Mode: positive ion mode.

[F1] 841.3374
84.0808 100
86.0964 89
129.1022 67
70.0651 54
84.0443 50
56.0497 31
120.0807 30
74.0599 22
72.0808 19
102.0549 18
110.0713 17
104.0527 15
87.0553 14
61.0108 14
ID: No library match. No formula scored well. Small ions: 129.1022 C6H13N2O+, 120.0807 C8H10N+, 110.0713 C5H8N3+, 102.0549 C4H8NO2+, 87.0553 C3H7N2O+, 86.0964 C5H12N+, 84.0808 C5H10N+, 84.0443 C4H6NO+, 74.0599 C3H8NO+, 72.0808 C4H10N+, 70.0651 C4H8N+, 56.0497 C3H6N+. Possible markers: 120.0807 (phenylalanine immonium), 110.0713 (histidine immonium), 86.0964 (leucine or isoleucine immonium). It comes off at 352 s.

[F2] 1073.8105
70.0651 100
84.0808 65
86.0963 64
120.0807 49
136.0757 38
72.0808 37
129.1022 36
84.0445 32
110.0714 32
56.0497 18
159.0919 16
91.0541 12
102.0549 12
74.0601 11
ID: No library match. No formula scored well. Small ions: 159.0919 C10H11N2+, 136.0757 C8H10NO+, 129.1022 C6H13N2O+, 120.0807 C8H10N+, 102.0549 C4H8NO2+, 91.0541 C7H7+, 86.0963 C5H12N+, 84.0808 C5H10N+, 84.0445 C4H6NO+, 74.0601 C3H8NO+, 72.0808 C4H10N+, 70.0651 C4H8N+, 56.0497 C3H6N+. Possible markers: 159.0919 (tryptophan immonium), 136.0757 (tyrosine immonium), 120.0807 (phenylalanine immonium). It comes off at 348 s.

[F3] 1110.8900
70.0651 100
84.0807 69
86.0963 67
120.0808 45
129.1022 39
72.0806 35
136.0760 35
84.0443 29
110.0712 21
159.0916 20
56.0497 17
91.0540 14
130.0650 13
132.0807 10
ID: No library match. No formula scored well. Small ions: 159.0916 C10H11N2+, 136.0760 C8H10NO+, 132.0807 C9H10N+, 130.0650 C9H8N+, 129.1022 C6H13N2O+, 120.0808 C8H10N+, 110.0712 C5H8N3+, 91.0540 C7H7+, 86.0963 C5H12N+, 84.0807 C5H10N+, 84.0443 C4H6NO+, 72.0806 C4H10N+, 70.0651 C4H8N+, 56.0497 C3H6N+. Possible markers: 159.0916 (tryptophan immonium), 136.0760 (tyrosine immonium), 120.0808 (phenylalanine immonium). It comes off at 353 s.

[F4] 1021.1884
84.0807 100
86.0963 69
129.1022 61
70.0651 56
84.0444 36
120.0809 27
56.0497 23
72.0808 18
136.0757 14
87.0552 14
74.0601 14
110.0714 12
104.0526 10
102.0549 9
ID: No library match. No formula scored well. Small ions: 136.0757 C8H10NO+, 129.1022 C6H13N2O+, 120.0809 C8H10N+, 102.0549 C4H8NO2+, 87.0552 C3H7N2O+, 86.0963 C5H12N+, 84.0807 C5H10N+, 84.0444 C4H6NO+, 74.0601 C3H8NO+, 72.0808 C4H10N+, 70.0651 C4H8N+, 56.0497 C3H6N+. Possible markers: 120.0809 (phenylalanine immonium), 86.0963 (leucine or isoleucine immonium), 84.0807 (lysine or pipecolate immonium). It comes off at 348 s.

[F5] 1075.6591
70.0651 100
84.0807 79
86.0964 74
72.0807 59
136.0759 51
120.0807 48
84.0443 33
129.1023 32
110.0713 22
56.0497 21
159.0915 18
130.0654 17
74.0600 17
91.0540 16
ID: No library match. No formula scored well. Small ions: 159.0915 C10H11N2+, 136.0759 C8H10NO+, 130.0654 C9H8N+, 129.1023 C6H13N2O+, 120.0807 C8H10N+, 91.0540 C7H7+, 86.0964 C5H12N+, 84.0807 C5H10N+, 84.0443 C4H6NO+, 74.0600 C3H8NO+, 72.0807 C4H10N+, 70.0651 C4H8N+, 56.0497 C3H6N+. Possible markers: 159.0915 (tryptophan immonium), 136.0759 (tyrosine immonium), 130.0654 (indole methylene). It comes off at 362 s.

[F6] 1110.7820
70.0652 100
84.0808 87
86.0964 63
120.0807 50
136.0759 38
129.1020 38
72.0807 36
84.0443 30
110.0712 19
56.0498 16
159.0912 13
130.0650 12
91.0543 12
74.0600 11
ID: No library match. No formula scored well. Small ions: 159.0912 C10H11N2+, 136.0759 C8H10NO+, 130.0650 C9H8N+, 120.0807 C8H10N+, 110.0712 C5H8N3+, 91.0543 C7H7+, 86.0964 C5H12N+, 84.0808 C5H10N+, 84.0443 C4H6NO+, 74.0600 C3H8NO+, 72.0807 C4H10N+, 70.0652 C4H8N+, 56.0498 C3H6N+. Possible markers: 136.0759 (tyrosine immonium), 120.0807 (phenylalanine immonium), 110.0712 (histidine immonium). It comes off at 360 s.

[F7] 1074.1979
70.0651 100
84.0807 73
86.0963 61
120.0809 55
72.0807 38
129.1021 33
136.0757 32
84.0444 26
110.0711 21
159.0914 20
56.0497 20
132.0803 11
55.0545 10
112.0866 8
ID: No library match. No formula scored well. Small ions: 159.0914 C10H11N2+, 136.0757 C8H10NO+, 132.0803 C9H10N+, 129.1021 C6H13N2O+, 120.0809 C8H10N+, 112.0866 C5H10N3+, 110.0711 C5H8N3+, 86.0963 C5H12N+, 84.0807 C5H10N+, 84.0444 C4H6NO+, 72.0807 C4H10N+, 70.0651 C4H8N+, 56.0497 C3H6N+, 55.0545 C4H7+. Possible markers: 159.0914 (tryptophan immonium), 136.0757 (tyrosine immonium), 120.0809 (phenylalanine immonium). It comes off at 347 s.

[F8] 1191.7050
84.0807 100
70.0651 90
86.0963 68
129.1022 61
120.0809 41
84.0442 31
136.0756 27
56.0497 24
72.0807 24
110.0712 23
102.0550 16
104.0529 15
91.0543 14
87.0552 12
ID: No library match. No formula scored well. Small ions: 136.0756 C8H10NO+, 129.1022 C6H13N2O+, 120.0809 C8H10N+, 110.0712 C5H8N3+, 102.0550 C4H8NO2+, 91.0543 C7H7+, 87.0552 C3H7N2O+, 86.0963 C5H12N+, 84.0807 C5H10N+, 84.0442 C4H6NO+, 72.0807 C4H10N+, 70.0651 C4H8N+, 56.0497 C3H6N+. Possible markers: 136.0756 (tyrosine immonium), 120.0809 (phenylalanine immonium), 110.0712 (histidine immonium). It comes off at 349 s.

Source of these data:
Organism or sample type: Mus musculus
Mass spectrometer: Q Exactive
Method: Q Exactive
Material: feces
Strain: C57BL/6J
Title: Hyperglycemic Gut Antibiotic Resilience
Repository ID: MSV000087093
